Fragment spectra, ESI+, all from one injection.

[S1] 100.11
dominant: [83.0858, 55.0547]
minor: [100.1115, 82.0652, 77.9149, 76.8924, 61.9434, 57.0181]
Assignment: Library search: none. Formula: undetermined. Retention time: 30 s.

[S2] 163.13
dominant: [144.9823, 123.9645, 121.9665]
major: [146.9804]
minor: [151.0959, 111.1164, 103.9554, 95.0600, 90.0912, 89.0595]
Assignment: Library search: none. Formula: undetermined. Fragments with one fitting formula: 90.0912 C4H12NO+, 89.0595 C4H9O2+. Retention time: 121 s.

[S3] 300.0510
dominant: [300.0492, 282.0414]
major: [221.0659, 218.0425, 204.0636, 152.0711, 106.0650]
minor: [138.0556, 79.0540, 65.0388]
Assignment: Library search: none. Formula: undetermined. Fragments with one fitting formula: 79.0540 C6H7+, 65.0388 C5H5+. Retention time: 239 s.

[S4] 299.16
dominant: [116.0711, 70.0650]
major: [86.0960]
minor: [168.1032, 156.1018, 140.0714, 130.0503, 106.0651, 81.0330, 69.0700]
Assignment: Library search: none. Formula: undetermined. Fragments with one fitting formula: 156.1018 C8H14NO2+, 130.0503 C5H8NO3+, 106.0651 C7H8N+, 86.0960 C5H12N+, 70.0650 C4H8N+, 69.0700 C5H9+. Retention time: 248 s.

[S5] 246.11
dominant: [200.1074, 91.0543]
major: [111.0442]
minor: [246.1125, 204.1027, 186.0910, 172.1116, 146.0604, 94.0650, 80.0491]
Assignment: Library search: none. Formula: undetermined. Fragments with one fitting formula: 111.0442 C6H7O2+, 94.0650 C6H8N+, 91.0543 C7H7+, 80.0491 C5H6N+. Retention time: 249 s.

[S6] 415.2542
dominant: [89.0596]
major: [133.0858]
minor: [177.1115]
trace: [369.7473, 332.3058, 259.3017, 189.8799, 107.0699, 87.0442]
Assignment: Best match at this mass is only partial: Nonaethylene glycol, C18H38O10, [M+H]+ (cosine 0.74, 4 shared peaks). Formula: undetermined. Fragments with one fitting formula: 133.0858 C6H13O3+, 89.0596 C4H9O2+. Retention time: 258 s.

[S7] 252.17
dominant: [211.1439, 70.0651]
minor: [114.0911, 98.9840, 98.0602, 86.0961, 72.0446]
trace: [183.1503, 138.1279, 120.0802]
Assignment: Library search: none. Formula: undetermined. Fragments with one fitting formula: 114.0911 C6H12NO+, 98.0602 C5H8NO+, 86.0961 C5H12N+, 72.0446 C3H6NO+, 70.0651 C4H8N+. Retention time: 260 s.

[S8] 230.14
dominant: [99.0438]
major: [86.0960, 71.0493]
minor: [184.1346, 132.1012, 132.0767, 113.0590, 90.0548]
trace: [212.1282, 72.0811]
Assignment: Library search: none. Formula: undetermined. Fragments with one fitting formula: 99.0438 C5H7O2+, 90.0548 C3H8NO2+, 86.0960 C5H12N+, 71.0493 C4H7O+. Retention time: 264 s.

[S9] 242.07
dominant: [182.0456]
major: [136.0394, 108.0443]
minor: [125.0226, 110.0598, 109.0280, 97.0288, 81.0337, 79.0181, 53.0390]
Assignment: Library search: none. Formula: undetermined. Fragments with one fitting formula: 110.0598 C6H8NO+, 109.0280 C6H5O2+, 108.0443 C6H6NO+, 97.0288 C5H5O2+, 81.0337 C5H5O+, 79.0181 C5H3O+, 53.0390 C4H5+. Retention time: 267 s.

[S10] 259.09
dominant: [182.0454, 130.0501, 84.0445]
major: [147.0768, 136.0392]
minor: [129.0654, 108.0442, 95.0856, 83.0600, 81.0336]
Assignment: The ion at 130.0501 would be the monomer if this is a proton-bound dimer. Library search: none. Formula: undetermined. Fragments with one fitting formula: 147.0768 C5H11N2O3+, 130.0501 C5H8NO3+, 108.0442 C6H6NO+, 95.0856 C7H11+, 84.0445 C4H6NO+, 83.0600 C4H7N2+, 81.0336 C5H5O+. Retention time: 269 s.

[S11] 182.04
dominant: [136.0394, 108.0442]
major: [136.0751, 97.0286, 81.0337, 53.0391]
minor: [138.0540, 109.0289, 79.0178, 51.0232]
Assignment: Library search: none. Formula: undetermined. Fragments with one fitting formula: 109.0289 C6H5O2+, 108.0442 C6H6NO+, 81.0337 C5H5O+, 79.0178 C5H3O+, 51.0232 C4H3+. Retention time: 270 s.

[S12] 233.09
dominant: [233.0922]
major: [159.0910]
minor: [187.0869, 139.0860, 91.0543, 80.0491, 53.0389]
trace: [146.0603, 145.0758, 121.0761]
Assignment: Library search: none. Formula: undetermined. Fragments with one fitting formula: 145.0758 C9H9N2+, 121.0761 C7H9N2+, 91.0543 C7H7+, 80.0491 C5H6N+, 53.0389 C4H5+. Retention time: 272 s.

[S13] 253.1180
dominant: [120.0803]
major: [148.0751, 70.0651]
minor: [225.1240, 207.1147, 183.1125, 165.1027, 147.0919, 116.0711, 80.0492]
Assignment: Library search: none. Formula: undetermined. Fragments with one fitting formula: 165.1027 C9H13N2O+, 147.0919 C9H11N2+, 120.0803 C8H10N+, 80.0492 C5H6N+, 70.0651 C4H8N+. Retention time: 273 s.

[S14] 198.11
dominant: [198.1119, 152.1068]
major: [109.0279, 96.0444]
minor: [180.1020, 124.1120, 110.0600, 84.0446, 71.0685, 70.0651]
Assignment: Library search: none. Formula: undetermined. Fragments with one fitting formula: 70.0651 C4H8N+. Retention time: 275 s.

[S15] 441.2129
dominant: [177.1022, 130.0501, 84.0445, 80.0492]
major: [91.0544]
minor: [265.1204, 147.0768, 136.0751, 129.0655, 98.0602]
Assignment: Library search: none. Formula: undetermined. Fragments with one fitting formula: 147.0768 C5H11N2O3+, 130.0501 C5H8NO3+, 129.0655 C5H9N2O2+, 98.0602 C5H8NO+, 91.0544 C7H7+, 84.0445 C4H6NO+, 80.0492 C5H6N+. Retention time: 278 s.

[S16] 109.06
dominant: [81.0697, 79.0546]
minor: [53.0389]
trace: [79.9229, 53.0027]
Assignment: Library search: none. Formula: undetermined. Retention time: 295 s.

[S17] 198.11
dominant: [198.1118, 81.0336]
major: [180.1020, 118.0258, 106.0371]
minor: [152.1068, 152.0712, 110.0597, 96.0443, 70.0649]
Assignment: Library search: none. Formula: undetermined. Fragments with one fitting formula: 70.0649 C4H8N+. Retention time: 319 s.

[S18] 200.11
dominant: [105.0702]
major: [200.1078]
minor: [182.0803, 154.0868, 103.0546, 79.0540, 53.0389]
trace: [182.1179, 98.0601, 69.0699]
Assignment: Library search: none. Formula: undetermined. Fragments with one fitting formula: 79.0540 C6H7+, 53.0389 C4H5+. Retention time: 320 s.

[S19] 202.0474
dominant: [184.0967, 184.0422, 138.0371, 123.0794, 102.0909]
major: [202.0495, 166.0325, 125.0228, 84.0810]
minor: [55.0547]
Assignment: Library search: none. Formula: undetermined. Fragments with one fitting formula: 55.0547 C4H7+. Retention time: 321 s.

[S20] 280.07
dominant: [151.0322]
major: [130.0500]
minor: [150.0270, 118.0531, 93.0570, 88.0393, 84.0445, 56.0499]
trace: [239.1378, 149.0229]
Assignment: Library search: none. Formula: undetermined. Fragments with one fitting formula: 130.0500 C5H8NO3+, 88.0393 C3H6NO2+, 84.0445 C4H6NO+, 56.0499 C3H6N+. Retention time: 344 s.

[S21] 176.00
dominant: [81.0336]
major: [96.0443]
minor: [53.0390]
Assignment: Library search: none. Formula: undetermined. Fragments with one fitting formula: 96.0443 C5H6NO+, 81.0336 C5H5O+, 53.0390 C4H5+. Retention time: 351 s.

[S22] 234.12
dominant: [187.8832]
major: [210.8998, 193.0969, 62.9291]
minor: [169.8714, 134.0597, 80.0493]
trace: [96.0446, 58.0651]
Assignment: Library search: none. Formula: undetermined. Fragments with one fitting formula: 80.0493 C5H6N+. Retention time: 418 s.

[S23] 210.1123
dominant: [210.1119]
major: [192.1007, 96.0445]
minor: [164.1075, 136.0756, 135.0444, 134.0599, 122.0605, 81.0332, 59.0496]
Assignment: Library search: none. Formula: undetermined. Fragments with one fitting formula: 136.0756 C8H10NO+, 96.0445 C5H6NO+, 81.0332 C5H5O+, 59.0496 C3H7O+. Retention time: 422 s.

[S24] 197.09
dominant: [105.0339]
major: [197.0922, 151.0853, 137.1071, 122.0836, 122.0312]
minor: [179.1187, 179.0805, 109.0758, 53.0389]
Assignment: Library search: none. Formula: undetermined. Fragments with one fitting formula: 137.1071 C8H13N2+, 109.0758 C6H9N2+, 53.0389 C4H5+. Retention time: 423 s.

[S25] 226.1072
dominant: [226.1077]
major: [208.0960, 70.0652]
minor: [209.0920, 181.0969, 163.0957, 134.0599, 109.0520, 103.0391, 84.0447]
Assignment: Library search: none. Formula: undetermined. Fragments with one fitting formula: 103.0391 C4H7O3+, 84.0447 C4H6NO+, 70.0652 C4H8N+. Retention time: 425 s.

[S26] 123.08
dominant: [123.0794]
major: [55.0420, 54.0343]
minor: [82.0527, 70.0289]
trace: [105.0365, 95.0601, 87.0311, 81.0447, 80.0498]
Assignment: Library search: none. Formula: undetermined. Fragments with one fitting formula: 95.0601 C5H7N2+, 81.0447 C4H5N2+, 80.0498 C5H6N+, 54.0343 C3H4N+. Retention time: 430 s.

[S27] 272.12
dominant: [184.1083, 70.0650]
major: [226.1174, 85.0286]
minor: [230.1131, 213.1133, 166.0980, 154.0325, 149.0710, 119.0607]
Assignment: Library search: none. Formula: undetermined. Fragments with one fitting formula: 166.0980 C8H12N3O+, 119.0607 C7H7N2+, 85.0286 C4H5O2+, 70.0650 C4H8N+. Retention time: 432 s.

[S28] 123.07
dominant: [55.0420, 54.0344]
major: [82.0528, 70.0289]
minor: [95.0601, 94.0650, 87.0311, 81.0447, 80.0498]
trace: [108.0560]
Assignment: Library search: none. Formula: undetermined. Fragments with one fitting formula: 80.0498 C5H6N+, 70.0289 C3H4NO+. Retention time: 434 s.

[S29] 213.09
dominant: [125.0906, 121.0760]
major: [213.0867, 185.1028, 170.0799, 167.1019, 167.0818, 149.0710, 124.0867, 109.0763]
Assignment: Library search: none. Formula: undetermined. Fragments with one fitting formula: 124.0867 C6H10N3+, 121.0760 C7H9N2+, 109.0763 C6H9N2+. Retention time: 441 s.

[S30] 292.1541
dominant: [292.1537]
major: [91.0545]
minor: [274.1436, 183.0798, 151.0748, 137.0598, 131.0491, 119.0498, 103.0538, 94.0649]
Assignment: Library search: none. Formula: undetermined. Fragments with one fitting formula: 137.0598 C8H9O2+, 103.0538 C8H7+, 94.0649 C6H8N+, 91.0545 C7H7+. Retention time: 445 s.

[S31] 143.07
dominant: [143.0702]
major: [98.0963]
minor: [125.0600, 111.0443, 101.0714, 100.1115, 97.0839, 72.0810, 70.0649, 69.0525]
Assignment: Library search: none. Formula: undetermined. Fragments with one fitting formula: 125.0600 C7H9O2+, 111.0443 C6H7O2+, 101.0714 C4H9N2O+, 70.0649 C4H8N+. Retention time: 445 s.

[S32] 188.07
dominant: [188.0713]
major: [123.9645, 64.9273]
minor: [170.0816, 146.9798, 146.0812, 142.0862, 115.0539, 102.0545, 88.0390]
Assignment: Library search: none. Formula: undetermined. Fragments with one fitting formula: 115.0539 C9H7+. Retention time: 447 s.

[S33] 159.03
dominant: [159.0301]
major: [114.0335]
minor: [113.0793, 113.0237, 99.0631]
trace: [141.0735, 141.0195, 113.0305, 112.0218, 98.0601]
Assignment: Ion formula probably C6H8NO2S+. What was isolated is the M+1 isotope of that ion. Retention time: 454 s.

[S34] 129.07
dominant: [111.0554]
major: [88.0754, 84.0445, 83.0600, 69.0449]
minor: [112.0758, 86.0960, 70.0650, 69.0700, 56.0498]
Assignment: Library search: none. Formula: undetermined. Retention time: 465 s.

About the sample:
Source: Homo sapiens
Instrument: Q Exactive
Run details: smoking: ExSmoker; clinical group: resistant hypertension patients; extract: chloroform/methanol/water (1:3:1); method: pHILIC, Q Exactive, positive mode MS/MS; material: urine
Dataset: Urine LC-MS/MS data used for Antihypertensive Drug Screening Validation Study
